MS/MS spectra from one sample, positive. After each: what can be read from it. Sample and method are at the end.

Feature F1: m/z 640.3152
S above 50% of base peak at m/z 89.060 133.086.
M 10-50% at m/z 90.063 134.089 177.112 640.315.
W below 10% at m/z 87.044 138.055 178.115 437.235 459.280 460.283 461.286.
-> C26H51NNaO15+; most likely C26H51NO15 as [M+Na]+. No structure assigned. This ion alone may not settle the call. RT 2.5 min.
Assigned peaks: 87.044 C4H7O2+; 89.060 C4H9O2+; 177.112 C8H17O4+; 437.235 C18H38NaO10+; 640.315 C26H51NNaO15+ precursor

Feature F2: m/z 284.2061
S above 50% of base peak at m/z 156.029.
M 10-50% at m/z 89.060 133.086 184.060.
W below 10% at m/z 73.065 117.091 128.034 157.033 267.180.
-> C12H30NO6+; most likely C12H26O6 as [M+NH4]+. No structure assigned. RT 2.5 min.

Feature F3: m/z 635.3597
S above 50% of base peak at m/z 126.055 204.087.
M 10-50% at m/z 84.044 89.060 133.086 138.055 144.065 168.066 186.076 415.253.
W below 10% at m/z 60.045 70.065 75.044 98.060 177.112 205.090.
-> C26H55N2O15+; most likely C26H51NO15 as [M+NH4]+. No structure assigned. Likely class: Organooxygen compounds. RT 2.5 min.
Ranked candidates for C26H51NO15 [M+NH4]+: 17% CC(=O)NC1C(OCCOCCOCCOCCOCCOCCOCCOCCOCCO)OC(CO)C(O)C1O (in silico); 83% none of these
Assigned peaks: 70.065 C4H8N+; 84.044 C4H6NO+; 89.060 C4H9O2+; 126.055 C6H8NO2+; 138.055 C7H8NO2+; 144.065 C6H10NO3+; 168.066 C8H10NO3+; 177.112 C8H17O4+; 186.076 C8H12NO4+; 204.087 C8H14NO5+; 415.253 C18H39O10+

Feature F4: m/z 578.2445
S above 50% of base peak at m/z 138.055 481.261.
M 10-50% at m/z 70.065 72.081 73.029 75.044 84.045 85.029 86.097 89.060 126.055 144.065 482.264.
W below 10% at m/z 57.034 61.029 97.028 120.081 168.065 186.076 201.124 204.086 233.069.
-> Tentative composition C20H45NNaO14S+. This ion alone may not settle the call. RT 2.5 min.
Assigned peaks: 57.034 C3H5O+; 61.029 C2H5O2+; 70.065 C4H8N+; 72.081 C4H10N+; 73.029 C3H5O2+; 75.044 C3H7O2+; 84.045 C4H6NO+; 85.029 C4H5O2+; 86.097 C5H12N+; 89.060 C4H9O2+; 97.028 C5H5O2+; 120.081 C8H10N+; 126.055 C6H8NO2+; 138.055 C7H8NO2+; 144.065 C6H10NO3+; 168.065 C8H10NO3+; 186.076 C8H12NO4+; 204.086 C8H14NO5+; 481.261 C20H42NaO11+ (H3NO3S lost)

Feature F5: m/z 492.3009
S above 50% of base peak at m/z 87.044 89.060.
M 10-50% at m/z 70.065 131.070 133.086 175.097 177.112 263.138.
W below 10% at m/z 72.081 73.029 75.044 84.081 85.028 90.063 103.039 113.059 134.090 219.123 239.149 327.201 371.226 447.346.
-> Tentative composition C20H46NO12+. Likely class: Organooxygen compounds. RT 2.5 min.
Assigned peaks: 73.029 C3H5O2+; 85.028 C4H5O2+; 87.044 C4H7O2+; 89.060 C4H9O2+; 103.039 C4H7O3+; 113.059 C6H9O2+; 131.070 C6H11O3+; 175.097 C8H15O4+; 177.112 C8H17O4+; 219.123 C10H19O5+; 327.201 C14H31O8+; 371.226 C16H35O9+

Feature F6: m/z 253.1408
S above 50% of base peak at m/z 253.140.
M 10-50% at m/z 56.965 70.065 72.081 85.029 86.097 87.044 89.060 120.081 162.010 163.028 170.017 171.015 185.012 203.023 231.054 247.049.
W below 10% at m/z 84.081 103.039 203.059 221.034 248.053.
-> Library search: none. No formula scored well. Small ions: 120.081 C8H10N+, 103.039 C4H7O3+, 89.060 C4H9O2+, 87.044 C4H7O2+, 86.097 C5H12N+, 85.029 C4H5O2+, 84.081 C5H10N+, 72.081 C4H10N+, 70.065 C4H8N+. Possible markers: 120.081 (phenylalanine immonium), 89.060 (polyethylene glycol unit), 86.097 (leucine or isoleucine immonium). RT 2.5 min.

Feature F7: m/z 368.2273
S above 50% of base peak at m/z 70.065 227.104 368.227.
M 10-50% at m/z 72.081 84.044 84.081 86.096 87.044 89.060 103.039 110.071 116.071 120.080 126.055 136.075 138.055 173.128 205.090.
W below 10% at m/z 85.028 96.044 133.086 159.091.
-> Tentative composition C17H30N5O4+. A better scan would help confirm this. RT 2.6 min.
Ranked candidates for C17H29N5O4 [M+H]+: 6% CCC(C)C(NC(=O)C(N)Cc1cnc[nH]1)C(=O)NC(C(=O)O)C(C)C; 4% CC(C)CC(N)C(=O)NC(Cc1cnc[nH]1)C(=O)NC(C(=O)O)C(C)C; 90% none of these
Assigned peaks: 70.065 C4H8N+; 72.081 C4H10N+; 84.044 C4H6NO+; 84.081 C5H10N+; 85.028 C4H5O2+; 86.096 C5H12N+; 87.044 C4H7O2+; 96.044 C5H6NO+; 103.039 C4H7O3+; 110.071 C5H8N3+; 116.071 C5H10NO2+; 120.080 C8H10N+; 126.055 C6H8NO2+; 136.075 C8H10NO+; 138.055 C7H8NO2+; 159.091 C10H11N2+; 173.128 C8H17N2O2+; 368.227 C17H30N5O4+ precursor

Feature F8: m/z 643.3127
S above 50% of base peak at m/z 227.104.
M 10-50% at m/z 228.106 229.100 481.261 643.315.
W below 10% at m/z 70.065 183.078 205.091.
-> Tentative composition C26H52NaO16+. A better scan would help confirm this. RT 2.6 min.
Assigned peaks: 229.100 C18H13+; 481.261 C20H42NaO11+; 643.315 C26H52NaO16+ precursor

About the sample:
Source: Homo sapiens
Mass spectrometer: Q Exactive
Study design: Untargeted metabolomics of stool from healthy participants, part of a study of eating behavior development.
Clinical group: healthy
Extract: ethanol-water (9:1)
Method: C18 RP-UHPLC, Q Exactive, positive mode
Material: stool
Study: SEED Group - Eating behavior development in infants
